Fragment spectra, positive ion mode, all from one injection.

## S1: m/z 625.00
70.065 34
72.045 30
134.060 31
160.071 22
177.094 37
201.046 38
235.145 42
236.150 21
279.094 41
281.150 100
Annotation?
Reads as inorganic or metal-containing ion. A better scan would help confirm this. Estimated probability 0.78. Retention 0.6 min.

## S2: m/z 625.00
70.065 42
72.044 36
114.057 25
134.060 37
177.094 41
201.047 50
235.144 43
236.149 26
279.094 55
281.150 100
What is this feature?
Reads as inorganic or metal-containing ion. A better scan would help confirm this. Estimated probability 0.78. Retention 0.6 min.

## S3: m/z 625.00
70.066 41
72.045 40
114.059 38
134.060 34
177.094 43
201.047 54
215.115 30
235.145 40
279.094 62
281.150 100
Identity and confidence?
Reads as inorganic or metal-containing ion. A better scan would help confirm this. Estimated probability 0.78. Retention 0.6 min.

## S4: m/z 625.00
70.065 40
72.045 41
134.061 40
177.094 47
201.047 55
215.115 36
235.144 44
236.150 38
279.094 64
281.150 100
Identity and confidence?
Reads as inorganic or metal-containing ion. A better scan would help confirm this. Estimated probability 0.78. Retention 0.6 min.

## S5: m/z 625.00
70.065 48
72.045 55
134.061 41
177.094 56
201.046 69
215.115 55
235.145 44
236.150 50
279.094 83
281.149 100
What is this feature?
Reads as inorganic or metal-containing ion. A better scan would help confirm this. Estimated probability 0.78. Retention 0.6 min.

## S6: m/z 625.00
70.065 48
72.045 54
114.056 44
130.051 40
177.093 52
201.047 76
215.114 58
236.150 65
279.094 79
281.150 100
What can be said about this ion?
Reads as inorganic or metal-containing ion. A better scan would help confirm this. Estimated probability 0.78. Retention 0.6 min.

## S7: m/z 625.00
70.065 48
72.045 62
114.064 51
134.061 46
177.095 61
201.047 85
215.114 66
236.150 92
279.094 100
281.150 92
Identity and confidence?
Reads as inorganic or metal-containing ion. A better scan would help confirm this. Estimated probability 0.78. Retention 0.6 min.

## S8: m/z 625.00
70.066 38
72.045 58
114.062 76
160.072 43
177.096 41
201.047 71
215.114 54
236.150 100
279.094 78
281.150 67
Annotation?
Reads as inorganic or metal-containing ion. A better scan would help confirm this. Estimated probability 0.78. Retention 0.6 min.

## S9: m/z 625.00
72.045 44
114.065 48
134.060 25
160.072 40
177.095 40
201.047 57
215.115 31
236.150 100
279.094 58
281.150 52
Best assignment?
Reads as inorganic or metal-containing ion. A better scan would help confirm this. Estimated probability 0.78. Retention 0.6 min.

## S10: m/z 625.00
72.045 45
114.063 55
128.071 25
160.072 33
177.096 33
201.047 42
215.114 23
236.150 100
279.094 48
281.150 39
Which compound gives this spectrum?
Reads as inorganic or metal-containing ion. A better scan would help confirm this. Estimated probability 0.78. Retention 0.6 min.

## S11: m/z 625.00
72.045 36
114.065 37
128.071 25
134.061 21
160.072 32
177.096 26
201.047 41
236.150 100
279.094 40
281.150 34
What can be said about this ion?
Reads as inorganic or metal-containing ion. A better scan would help confirm this. Estimated probability 0.78. Retention 0.6 min.

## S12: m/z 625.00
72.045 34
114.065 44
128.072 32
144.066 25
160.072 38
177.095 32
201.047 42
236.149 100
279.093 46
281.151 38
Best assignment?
Reads as inorganic or metal-containing ion. A better scan would help confirm this. Estimated probability 0.78. Retention 0.6 min.

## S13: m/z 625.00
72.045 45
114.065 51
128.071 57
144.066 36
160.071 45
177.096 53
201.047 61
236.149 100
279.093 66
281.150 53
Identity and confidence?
Reads as inorganic or metal-containing ion. A better scan would help confirm this. Estimated probability 0.78. Retention 0.6 min.

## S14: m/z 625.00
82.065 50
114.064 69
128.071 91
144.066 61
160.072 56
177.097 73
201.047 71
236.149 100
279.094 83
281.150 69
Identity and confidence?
Reads as inorganic or metal-containing ion. A better scan would help confirm this. Estimated probability 0.78. Retention 0.6 min.

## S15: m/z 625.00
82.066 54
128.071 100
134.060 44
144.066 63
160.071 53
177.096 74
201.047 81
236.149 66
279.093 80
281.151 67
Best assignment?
Reads as inorganic or metal-containing ion. A better scan would help confirm this. Estimated probability 0.78. Retention 0.6 min.

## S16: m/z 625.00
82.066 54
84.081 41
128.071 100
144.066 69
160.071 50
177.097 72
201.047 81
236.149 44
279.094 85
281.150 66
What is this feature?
Reads as inorganic or metal-containing ion. A better scan would help confirm this. Estimated probability 0.78. Retention 0.6 min.

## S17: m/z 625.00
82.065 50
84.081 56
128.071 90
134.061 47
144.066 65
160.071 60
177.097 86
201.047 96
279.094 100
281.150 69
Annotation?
Reads as inorganic or metal-containing ion. A better scan would help confirm this. Estimated probability 0.78. Retention 0.6 min.

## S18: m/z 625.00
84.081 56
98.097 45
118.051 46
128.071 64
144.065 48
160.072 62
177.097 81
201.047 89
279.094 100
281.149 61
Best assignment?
Reads as inorganic or metal-containing ion. A better scan would help confirm this. Estimated probability 0.78. Retention 0.6 min.

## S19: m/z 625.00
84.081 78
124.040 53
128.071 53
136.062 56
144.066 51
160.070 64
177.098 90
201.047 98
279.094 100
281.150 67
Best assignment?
Reads as inorganic or metal-containing ion. A better scan would help confirm this. Estimated probability 0.78. Retention 0.6 min.

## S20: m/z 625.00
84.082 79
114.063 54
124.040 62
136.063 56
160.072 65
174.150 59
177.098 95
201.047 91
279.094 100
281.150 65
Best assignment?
Reads as inorganic or metal-containing ion. A better scan would help confirm this. Estimated probability 0.78. Retention 0.6 min.

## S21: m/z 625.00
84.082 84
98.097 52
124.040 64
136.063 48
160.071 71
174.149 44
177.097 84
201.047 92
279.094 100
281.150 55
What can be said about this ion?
Reads as inorganic or metal-containing ion. A better scan would help confirm this. Estimated probability 0.78. Retention 0.6 min.

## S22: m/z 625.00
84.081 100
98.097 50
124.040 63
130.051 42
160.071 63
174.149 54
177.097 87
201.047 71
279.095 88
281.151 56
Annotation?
Reads as inorganic or metal-containing ion. A better scan would help confirm this. Estimated probability 0.78. Retention 0.7 min.

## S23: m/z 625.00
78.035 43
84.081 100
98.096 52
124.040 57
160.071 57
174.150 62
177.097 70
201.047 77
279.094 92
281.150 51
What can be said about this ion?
Reads as inorganic or metal-containing ion. A better scan would help confirm this. Estimated probability 0.78. Retention 0.7 min.

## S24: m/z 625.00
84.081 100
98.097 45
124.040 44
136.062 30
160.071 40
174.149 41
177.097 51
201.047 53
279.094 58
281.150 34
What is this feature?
Reads as inorganic or metal-containing ion. A better scan would help confirm this. Estimated probability 0.78. Retention 0.7 min.

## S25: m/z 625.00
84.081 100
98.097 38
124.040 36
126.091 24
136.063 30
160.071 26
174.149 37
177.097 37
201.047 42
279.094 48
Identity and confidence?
Reads as inorganic or metal-containing ion. A better scan would help confirm this. Estimated probability 0.78. Retention 0.7 min.

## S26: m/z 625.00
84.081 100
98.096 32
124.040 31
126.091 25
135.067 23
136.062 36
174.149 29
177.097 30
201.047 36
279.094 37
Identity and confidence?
Reads as inorganic or metal-containing ion. A better scan would help confirm this. Estimated probability 0.78. Retention 0.7 min.

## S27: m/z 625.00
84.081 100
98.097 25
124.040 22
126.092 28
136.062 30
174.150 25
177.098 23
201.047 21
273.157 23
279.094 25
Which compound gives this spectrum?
Reads as inorganic or metal-containing ion. A better scan would help confirm this. Estimated probability 0.78. Retention 0.7 min.

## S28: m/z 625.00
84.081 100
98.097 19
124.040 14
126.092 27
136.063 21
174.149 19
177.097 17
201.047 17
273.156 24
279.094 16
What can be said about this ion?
Reads as inorganic or metal-containing ion. A better scan would help confirm this. Estimated probability 0.78. Retention 0.7 min.

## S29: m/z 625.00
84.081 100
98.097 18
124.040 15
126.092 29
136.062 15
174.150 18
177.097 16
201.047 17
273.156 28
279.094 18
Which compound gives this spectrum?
Reads as inorganic or metal-containing ion. A better scan would help confirm this. Estimated probability 0.78. Retention 0.7 min.

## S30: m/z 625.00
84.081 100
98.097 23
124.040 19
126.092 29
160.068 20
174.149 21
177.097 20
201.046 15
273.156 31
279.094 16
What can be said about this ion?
Reads as inorganic or metal-containing ion. A better scan would help confirm this. Estimated probability 0.78. Retention 0.7 min.

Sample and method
Source given for the study: cover crops
Preparation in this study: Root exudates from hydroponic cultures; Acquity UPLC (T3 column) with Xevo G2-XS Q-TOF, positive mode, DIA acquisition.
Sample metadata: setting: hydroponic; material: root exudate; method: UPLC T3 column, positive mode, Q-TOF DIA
Project: CoverCrop RootExudates LCMS/MS DIA
